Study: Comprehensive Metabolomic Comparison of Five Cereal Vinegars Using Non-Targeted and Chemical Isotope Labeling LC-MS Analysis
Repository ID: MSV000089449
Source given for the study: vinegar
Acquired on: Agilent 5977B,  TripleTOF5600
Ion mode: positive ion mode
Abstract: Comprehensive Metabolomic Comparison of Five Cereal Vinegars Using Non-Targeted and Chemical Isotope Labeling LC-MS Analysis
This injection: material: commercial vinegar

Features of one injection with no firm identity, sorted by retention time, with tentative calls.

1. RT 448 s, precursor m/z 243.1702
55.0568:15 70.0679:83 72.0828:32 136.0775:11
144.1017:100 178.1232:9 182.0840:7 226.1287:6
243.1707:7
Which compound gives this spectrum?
[M+H]+ of C12H22N2O3; a weak lead is CCOC(=O)C1CCCN1C(=O)C(N)C(C)C or something close to it. Much of the strong signal is not assigned to this ion.

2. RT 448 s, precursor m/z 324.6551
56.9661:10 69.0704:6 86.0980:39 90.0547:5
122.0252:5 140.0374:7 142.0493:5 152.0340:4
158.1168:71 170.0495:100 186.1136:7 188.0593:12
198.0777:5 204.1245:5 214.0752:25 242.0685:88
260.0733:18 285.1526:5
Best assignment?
By mass alone: 90.0547 C3H8NO2+, 69.0704 C5H9+.

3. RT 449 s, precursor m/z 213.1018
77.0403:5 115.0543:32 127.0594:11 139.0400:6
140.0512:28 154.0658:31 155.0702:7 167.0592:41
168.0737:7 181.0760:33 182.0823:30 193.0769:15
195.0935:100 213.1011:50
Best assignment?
Likely formula C13H12N2O ([M+H]+, ion C13H13N2O+). A better scan would help confirm this.
Structure candidates for C13H12N2O [M+H]+, most likely first: Cordysinin C, CC(O)c1nccc2c1[nH]c1ccccc12 (0.44); 2-(9H-beta-Carbolin-1-yl)ethanol, OCCc1nccc2c1[nH]c1ccccc12 (0.07); 2-(1H-perimidin-2-yl)ethanol, OCCC1=Nc2cccc3cccc(c23)N1 (0.05); 1-(1H-perimidin-2-yl)ethanol, CC(O)C1=Nc2cccc3cccc(c23)N1 (0.04); something else (0.40)
Peak formulas, by exact mass: 213.1011 C13H13N2O+ precursor; 195.0935 C13H11N2+ (loss of H2O); 181.0760 C12H9N2+ (loss of CH4O); 154.0658 C11H8N+ (loss of C2H5NO); 115.0543 C9H7+ (loss of C4H6N2O)

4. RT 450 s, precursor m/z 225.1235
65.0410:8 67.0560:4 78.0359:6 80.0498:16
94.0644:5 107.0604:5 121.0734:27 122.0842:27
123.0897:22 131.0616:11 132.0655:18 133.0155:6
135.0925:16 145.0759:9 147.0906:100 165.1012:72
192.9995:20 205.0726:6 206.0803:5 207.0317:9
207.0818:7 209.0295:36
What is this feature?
By mass alone: 132.0655 C5H10NO3+, 80.0498 C5H6N+.

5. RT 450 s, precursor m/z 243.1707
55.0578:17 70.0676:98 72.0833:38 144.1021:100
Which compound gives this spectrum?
[M+H]+ of C12H22N2O3; a weak lead is CCOC(=O)C1CCCN1C(=O)C(N)C(C)C or something close to it. Much of the strong signal is not assigned to this ion.

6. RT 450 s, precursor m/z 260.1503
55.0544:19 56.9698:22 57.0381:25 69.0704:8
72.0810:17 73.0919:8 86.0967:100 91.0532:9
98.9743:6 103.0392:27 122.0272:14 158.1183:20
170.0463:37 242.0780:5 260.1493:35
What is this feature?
By mass alone: 103.0392 C4H7O3+, 86.0967 C5H12N+, 72.0810 C4H10N+, 69.0704 C5H9+, 55.0544 C4H7+. Commonly read as 86.0967 (leucine or isoleucine immonium), though other structures fit.

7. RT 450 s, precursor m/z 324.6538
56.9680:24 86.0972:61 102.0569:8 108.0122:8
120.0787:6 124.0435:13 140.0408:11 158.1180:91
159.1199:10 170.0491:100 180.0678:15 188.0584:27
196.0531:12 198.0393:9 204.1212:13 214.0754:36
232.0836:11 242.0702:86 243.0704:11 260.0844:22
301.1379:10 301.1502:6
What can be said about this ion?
By mass alone: 86.0972 C5H12N+. Commonly read as 86.0972 (leucine or isoleucine immonium), though other structures fit.

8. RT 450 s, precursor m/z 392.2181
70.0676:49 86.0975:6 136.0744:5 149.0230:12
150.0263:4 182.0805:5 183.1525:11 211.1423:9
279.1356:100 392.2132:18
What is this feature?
[M+H]+ of C20H29N3O5; a weak lead is Ile-Pro-Tyr, CCC(C)C(N)C(=O)N1CCCC1C(=O)NC(Cc1ccc(O)cc1)C(=O)O or something close to it.
Structure candidates for C20H29N3O5 [M+H]+, most likely first: Ile-Pro-Tyr, CCC(C)C(N)C(=O)N1CCCC1C(=O)NC(Cc1ccc(O)cc1)C(=O)O (0.08); Leu-Pro-Tyr, CC(C)CC(N)C(=O)N1CCCC1C(=O)NC(Cc1ccc(O)cc1)C(=O)O (0.06); something else (0.86)
Peak formulas, by exact mass: 279.1356 C14H19N2O4+; 182.0805 C9H12NO3+; 149.0230 C8H5O3+; 86.0975 C5H12N+

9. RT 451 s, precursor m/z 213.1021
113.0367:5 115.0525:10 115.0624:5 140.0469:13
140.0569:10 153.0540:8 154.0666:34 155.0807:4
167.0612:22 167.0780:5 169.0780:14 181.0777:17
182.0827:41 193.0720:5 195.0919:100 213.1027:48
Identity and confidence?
Likely formula C13H12N2O ([M+H]+, ion C13H13N2O+). A better scan would help confirm this.
Structure candidates for C13H12N2O [M+H]+, most likely first: Cordysinin C, CC(O)c1nccc2c1[nH]c1ccccc12 (0.44); 2-(9H-beta-Carbolin-1-yl)ethanol, OCCc1nccc2c1[nH]c1ccccc12 (0.07); 2-(1H-perimidin-2-yl)ethanol, OCCC1=Nc2cccc3cccc(c23)N1 (0.05); 1-(1H-perimidin-2-yl)ethanol, CC(O)C1=Nc2cccc3cccc(c23)N1 (0.04); something else (0.40)
Peak formulas, by exact mass: 213.1027 C13H13N2O+ precursor; 195.0919 C13H11N2+ (loss of H2O); 181.0777 C12H9N2+ (loss of CH4O); 167.0612 C11H7N2+ (loss of C2H6O); 154.0666 C11H8N+ (loss of C2H5NO)

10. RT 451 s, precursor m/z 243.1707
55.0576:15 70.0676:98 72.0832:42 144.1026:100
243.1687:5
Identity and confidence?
[M+H]+ of C12H22N2O3; a weak lead is CCOC(=O)C1CCCN1C(=O)C(N)C(C)C or something close to it. Much of the strong signal is not assigned to this ion.

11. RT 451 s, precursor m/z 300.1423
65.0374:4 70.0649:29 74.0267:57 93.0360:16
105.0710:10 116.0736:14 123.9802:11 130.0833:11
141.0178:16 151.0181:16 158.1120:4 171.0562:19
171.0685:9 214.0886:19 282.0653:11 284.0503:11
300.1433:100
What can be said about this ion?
By mass alone: 105.0710 C8H9+, 70.0649 C4H8N+. Commonly read as 70.0649 (proline immonium), though other structures fit.

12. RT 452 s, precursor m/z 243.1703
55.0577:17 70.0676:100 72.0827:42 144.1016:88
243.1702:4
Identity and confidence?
Composition C12H23N2O3+; not identified further. Much of the strong signal is not assigned to this ion.

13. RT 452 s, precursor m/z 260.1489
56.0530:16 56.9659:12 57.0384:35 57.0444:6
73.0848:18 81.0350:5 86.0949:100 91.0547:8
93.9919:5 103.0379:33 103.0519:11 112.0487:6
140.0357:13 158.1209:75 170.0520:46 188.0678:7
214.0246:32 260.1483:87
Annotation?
By mass alone: 91.0547 C7H7+, 57.0444 C2H5N2+.

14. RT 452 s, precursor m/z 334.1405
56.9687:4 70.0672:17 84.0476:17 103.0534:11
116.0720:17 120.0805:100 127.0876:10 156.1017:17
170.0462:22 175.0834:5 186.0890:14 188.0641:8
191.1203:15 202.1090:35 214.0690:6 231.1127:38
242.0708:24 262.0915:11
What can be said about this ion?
Likely formula C16H21N3O6 ([M+H-H2O]+, ion C16H20N3O5+). A better scan would help confirm this.
Structure candidates for C16H21N3O6 [M+H-H2O]+, most likely first: Glu-Phe-Gly, NC(CCC(=O)O)C(=O)NC(Cc1ccccc1)C(=O)NCC(=O)O (0.45); something else (0.55)
Peak formulas, by exact mass: 242.0708 C13H10N2O3+•; 231.1127 C13H15N2O2+; 202.1090 C9H16NO4+; 170.0462 C7H8NO4+; 156.1017 C8H14NO2+; 127.0876 C6H11N2O+; 120.0805 C8H10N+; 116.0720 C5H10NO2+; 103.0534 C8H7+

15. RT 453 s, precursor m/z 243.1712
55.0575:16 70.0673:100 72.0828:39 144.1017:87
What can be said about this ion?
Composition C12H23N2O3+; not identified further. Much of the strong signal is not assigned to this ion.
